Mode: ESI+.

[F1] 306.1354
100.074 14
105.074 15
110.072 21
120.080 33 C8H10N+
122.022 45
125.055 21
126.089 22
130.066 15 C9H8N+
133.072 15
136.075 23 C8H10NO+
142.050 17 C6H8NO3+
146.060 21 C9H8NO+
156.074 22
160.077 21 C10H10NO+
166.063 14 C9H10O3+•
170.060 15 C11H8NO+
179.159 15
188.071 100 C11H10NO2+
189.073 25
202.083 20
205.100 16
206.083 45 C11H12NO3+
208.093 15
217.074 15 C12H11NO3+•
232.117 15
289.146 18
304.122 21
306.134 56 precursor
Result: Ion formula probably C16H20NO5+. A better scan would help confirm this. Observed at 73 s.

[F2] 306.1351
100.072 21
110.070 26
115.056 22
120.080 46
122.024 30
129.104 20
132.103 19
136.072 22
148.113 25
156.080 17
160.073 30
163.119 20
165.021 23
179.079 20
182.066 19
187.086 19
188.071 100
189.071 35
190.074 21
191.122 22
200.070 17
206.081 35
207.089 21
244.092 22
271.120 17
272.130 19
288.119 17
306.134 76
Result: Ion formula probably C16H20NO5+. Observed at 75 s.

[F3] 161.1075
56.082 2
71.087 2
90.046 2
91.054 4
101.010 2
102.049 5
104.050 2
109.041 2
115.054 23 C9H7+
116.058 6
117.067 21
118.072 2
126.048 4
127.053 15
128.046 4
128.066 3
129.057 5
131.074 2
140.003 2
141.059 2
142.065 6
143.073 59 C10H9N+•
144.081 100 C10H10N+
144.122 3
145.084 21
146.087 2
155.060 13
159.093 2
Result: Likely Tryptamine, NCCc1c[nH]c2ccccc12 (C10H12N2, [M+H]+). Likely class: Indoles and derivatives. Observed at 76 s.
Chance of each structure for C10H12N2 [M+H]+: 82% Tryptamine, NCCc1c[nH]c2ccccc12; 18% not listed

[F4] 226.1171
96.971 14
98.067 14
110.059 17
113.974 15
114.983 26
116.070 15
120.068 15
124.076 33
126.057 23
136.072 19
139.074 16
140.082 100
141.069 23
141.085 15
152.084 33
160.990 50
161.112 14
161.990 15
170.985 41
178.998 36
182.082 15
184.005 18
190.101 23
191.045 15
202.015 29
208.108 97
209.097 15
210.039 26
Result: Ion formula probably C10H16N3O3+. The call may need more than this one scan. Much of the strong signal is not assigned to this ion. Observed at 76 s.

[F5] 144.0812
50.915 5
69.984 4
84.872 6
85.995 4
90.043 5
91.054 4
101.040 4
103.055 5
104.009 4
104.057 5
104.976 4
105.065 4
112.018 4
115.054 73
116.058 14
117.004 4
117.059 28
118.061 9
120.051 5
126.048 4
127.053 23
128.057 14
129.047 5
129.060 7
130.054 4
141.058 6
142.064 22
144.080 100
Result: The ion is C10H10N+. A better scan would help confirm this. Observed at 77 s.

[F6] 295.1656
103.055 17 C8H7+
119.045 11 C3H7N2O3+
120.081 100 C8H10N+
121.087 15
129.103 22 C6H13N2O+
134.058 11
135.092 14 C8H11N2+
136.076 32 C8H10NO+
144.070 12
149.108 16 C9H13N2+
164.093 17 C6H14NO4+
165.060 13
166.088 40
176.109 10
177.053 12
177.103 14 C10H13N2O+
179.063 10
179.083 11 C9H11N2O2+
182.079 11
184.074 10 C9H12O4+•
186.092 16 C12H12NO+
197.037 26
204.098 10
210.105 10
228.128 10
231.115 22
233.129 11 C13H17N2O2+
295.163 19 precursor
Result: Ion formula probably C15H23N2O4+. Observed at 78 s.

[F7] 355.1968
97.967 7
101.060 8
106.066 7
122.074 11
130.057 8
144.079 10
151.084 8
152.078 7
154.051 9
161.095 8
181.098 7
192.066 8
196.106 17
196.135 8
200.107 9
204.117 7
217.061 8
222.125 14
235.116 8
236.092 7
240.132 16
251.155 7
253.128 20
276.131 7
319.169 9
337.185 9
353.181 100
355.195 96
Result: Small ions: 106.066 C7H8N+. Observed at 79 s.

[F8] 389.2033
102.053 8
104.051 8
118.086 6 C5H12NO2+
132.101 11
141.066 7 C6H9N2O2+
144.078 8
146.094 9
151.075 6 C9H11O2+
159.092 9 C10H11N2+
164.106 8 C8H12N4+•
167.075 6
173.089 9
179.091 6 C7H15O5+
187.073 8 C10H9N3O+•
198.112 11 C10H16NO3+
215.114 6 C8H15N4O3+
217.139 11
230.138 6 C11H20NO4+
237.129 7
243.134 7 C11H19N2O4+
246.109 7 C9H16N3O5+
298.166 6 C15H24NO5+
299.174 20 C15H25NO5+•
300.186 6
324.147 6
371.187 8
387.185 6
389.202 100 precursor
Result: C16H29N4O7+; most likely C16H28N4O7 as [M+H]+. No structure assigned. A better scan would help confirm this. Observed at 82 s.

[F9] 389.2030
102.054 6 C4H8NO2+
130.051 9 C5H8NO3+
130.089 9
132.101 11 C6H14NO2+
144.080 22 C10H10N+
146.093 8 C5H12N3O2+
148.059 6
152.075 12
167.083 10
174.058 8
179.097 7
182.093 13 C8H12N3O2+
184.104 8
189.121 7
197.104 9 C8H13N4O2+
197.133 9
198.111 17 C8H14N4O2+•
212.133 6
217.134 12 C13H17N2O+
218.119 8 C13H16NO2+
226.116 8
227.059 7
243.133 7 C11H19N2O4+
264.126 10
297.154 8
299.172 20 C13H23N4O4+
387.201 7
389.204 100
Result: C16H29N4O7+; most likely C16H28N4O7 as [M+H]+. No structure assigned. A better scan would help confirm this. Observed at 83 s.

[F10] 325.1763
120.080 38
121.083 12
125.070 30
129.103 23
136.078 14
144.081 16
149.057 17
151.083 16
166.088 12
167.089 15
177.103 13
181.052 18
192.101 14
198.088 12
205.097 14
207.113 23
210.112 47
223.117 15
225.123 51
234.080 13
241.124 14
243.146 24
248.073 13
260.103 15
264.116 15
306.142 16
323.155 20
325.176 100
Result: Tentative formulas, best first: C16H25N2O5+ 0.16. Small ions: 144.081 C10H10N+. Observed at 84 s.

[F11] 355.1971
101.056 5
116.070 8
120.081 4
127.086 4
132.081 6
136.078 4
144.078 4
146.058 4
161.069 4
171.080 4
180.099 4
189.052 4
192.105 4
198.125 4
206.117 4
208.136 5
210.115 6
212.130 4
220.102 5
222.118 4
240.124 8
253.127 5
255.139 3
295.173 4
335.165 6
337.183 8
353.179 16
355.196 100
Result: Small ions: 132.081 C9H10N+, 120.081 C8H10N+, 116.070 C5H10NO2+. Commonly read as 120.081 (phenylalanine immonium), though other structures fit. Observed at 88 s.

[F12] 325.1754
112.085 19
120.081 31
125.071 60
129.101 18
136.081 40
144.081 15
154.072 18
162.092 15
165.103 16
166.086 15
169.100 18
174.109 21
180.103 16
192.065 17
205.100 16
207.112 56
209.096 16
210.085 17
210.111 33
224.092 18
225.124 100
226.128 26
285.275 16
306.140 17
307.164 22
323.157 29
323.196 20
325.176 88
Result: Tentative formulas, best first: C16H25N2O5+ 0.63. Top candidate: [M+H]+ of C16H24N2O5. Assuming C16H25N2O5+: fragments: 307.164 C16H23N2O4+, 225.124 C11H17N2O3+, 224.092 C11H14NO4+, 209.096 C15H13O+, 207.112 C11H15N2O2+, 192.065 C10H10NO3+, 180.103 C10H14NO2+, 169.100 C13H13+, 166.086 C9H12NO2+, 165.103 C9H13N2O+, 162.092 C10H12NO+, 154.072 C4H12NO5+, 144.081 C10H10N+, 125.071 C6H9N2O+, 120.081 C8H10N+. Neutral losses: H2O to 307.164. Observed at 90 s.

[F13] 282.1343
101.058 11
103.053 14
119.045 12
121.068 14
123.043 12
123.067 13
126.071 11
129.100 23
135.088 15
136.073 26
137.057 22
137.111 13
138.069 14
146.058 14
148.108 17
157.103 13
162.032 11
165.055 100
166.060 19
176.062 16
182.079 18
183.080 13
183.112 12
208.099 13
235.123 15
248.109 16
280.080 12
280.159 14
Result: C14H20NO5+; most likely C14H19NO5 as [M+H]+. No structure assigned. Observed at 91 s.

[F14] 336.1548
110.070 23
113.072 26
119.046 23 C3H7N2O3+
120.081 51 C8H10N+
129.101 23 C6H13N2O+
130.054 24 C8H6N2+•
136.073 35 C3H10N3O3+
145.088 25 C10H11N+•
146.068 22
156.081 23 C11H10N+
163.087 20 C9H11N2O+
172.075 25 C11H10NO+
176.111 31
184.088 19
186.097 20
216.113 24 C12H14N3O+
218.073 25
221.132 30
230.129 39 C13H16N3O+
231.111 25
240.113 20 C14H14N3O+
246.123 53 C13H16N3O2+
254.135 22
258.126 72
259.122 35
272.140 26 C15H18N3O2+
276.134 100 C14H18N3O3+
291.164 21
Result: Ion formula probably C16H22N3O5+. The call may need more than this one scan. Observed at 93 s.

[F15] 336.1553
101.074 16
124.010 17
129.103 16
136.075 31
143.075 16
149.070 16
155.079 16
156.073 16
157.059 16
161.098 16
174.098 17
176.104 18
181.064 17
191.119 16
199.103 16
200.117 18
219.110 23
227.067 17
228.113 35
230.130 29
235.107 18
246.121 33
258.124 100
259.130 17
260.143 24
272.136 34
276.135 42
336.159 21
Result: Tentative formulas, best first: C16H22N3O5+ 0.65. Top candidate: [M+H]+ of C16H21N3O5. Assuming C16H22N3O5+: peaks explained: 276.135 C14H18N3O3+, 258.124 C14H16N3O2+, 235.107 C12H15N2O3+, 230.130 C13H16N3O+, 228.113 C13H14N3O+, 227.067 C9H11N2O5+, 200.117 C12H14N3+, 191.119 C11H15N2O+, 181.064 C13H9O+, 149.070 C8H9N2O+, 136.075 C8H10NO+, 129.103 C6H13N2O+. Neutral losses: C2H4O2 to 276.135. Observed at 97 s.

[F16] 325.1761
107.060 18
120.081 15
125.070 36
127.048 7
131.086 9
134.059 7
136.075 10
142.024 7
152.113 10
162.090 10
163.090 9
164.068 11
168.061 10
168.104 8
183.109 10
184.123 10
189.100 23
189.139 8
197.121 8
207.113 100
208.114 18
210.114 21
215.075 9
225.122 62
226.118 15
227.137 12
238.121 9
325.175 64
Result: Small ions: 131.086 C10H11+, 120.081 C8H10N+. Observed at 101 s.

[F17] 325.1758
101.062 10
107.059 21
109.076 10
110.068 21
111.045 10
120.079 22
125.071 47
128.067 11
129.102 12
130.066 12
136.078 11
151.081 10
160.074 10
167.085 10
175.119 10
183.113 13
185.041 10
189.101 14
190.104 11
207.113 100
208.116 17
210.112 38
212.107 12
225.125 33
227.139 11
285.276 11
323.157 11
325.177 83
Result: Tentative formulas, best first: C16H25N2O5+ 0.85. Top candidate: [M+H]+ of C16H24N2O5. Assuming C16H25N2O5+: fragments: 227.139 C11H19N2O3+, 225.125 C11H17N2O3+, 212.107 C14H14NO+, 210.112 C11H16NO3+, 207.113 C11H15N2O2+, 189.101 C11H13N2O+, 183.113 C9H15N2O2+, 167.085 C13H11+, 130.066 C9H8N+, 129.102 C6H13N2O+, 125.071 C6H9N2O+, 111.045 C6H7O2+, 109.076 C6H9N2+. Observed at 103 s.

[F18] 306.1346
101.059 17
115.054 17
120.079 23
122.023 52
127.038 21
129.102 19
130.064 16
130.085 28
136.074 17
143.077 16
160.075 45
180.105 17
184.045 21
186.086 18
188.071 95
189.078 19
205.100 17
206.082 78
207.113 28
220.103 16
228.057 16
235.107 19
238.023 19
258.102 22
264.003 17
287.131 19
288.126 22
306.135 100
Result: C16H20NO5+; most likely C16H19NO5 as [M+H]+. No structure assigned. Observed at 106 s.

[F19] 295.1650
91.051 32 C2H7N2O2+
95.060 25 C5H7N2+
97.075 26 C5H9N2+
103.051 15 C3H7N2O2+
120.081 59 C8H10N+
121.084 21
129.103 20 C6H13N2O+
131.046 17 C4H7N2O3+
132.083 13
133.076 30 C8H9N2+
136.076 32 C8H10NO+
144.082 45 C10H10N+
151.085 15
159.005 14
161.105 15
166.086 16 C9H12NO2+
177.103 17 C10H13N2O+
186.091 18 C12H12NO+
194.077 14
194.132 15
195.113 100 C10H15N2O2+
196.118 13
197.130 45
230.131 20
234.907 18
237.124 17 C12H17N2O3+
278.997 14
295.165 87 precursor
Result: C15H23N2O4+; most likely C15H22N2O4 as [M+H]+. No structure assigned. Likely class: Carboxylic acids and derivatives. A better scan would help confirm this. Observed at 111 s.
Chance of each structure for C15H22N2O4 [M+H]+: 20% 2-(6-aminohexanoylamino)-3-(4-hydroxyphenyl)propanoic acid, NCCCCCC(=O)NC(Cc1ccc(O)cc1)C(=O)O; 5% H-Tyr-Ile-OH, CCC(C)C(NC(=O)C(N)Cc1ccc(O)cc1)C(=O)O; 3% H-Tyr-Leu-OH, CC(C)CC(NC(=O)C(N)Cc1ccc(O)cc1)C(=O)O; 3% H-Leu-Tyr-OH, CC(C)CC(N)C(=O)NC(Cc1ccc(O)cc1)C(=O)O; 69% not listed

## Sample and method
Organism or sample type: Homo sapiens
MS platform: maXis
Study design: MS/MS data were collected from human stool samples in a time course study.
Material: stool
Method: maXis instrument, MS/MS
Title: Human Stool Study from Human Stool
Accession: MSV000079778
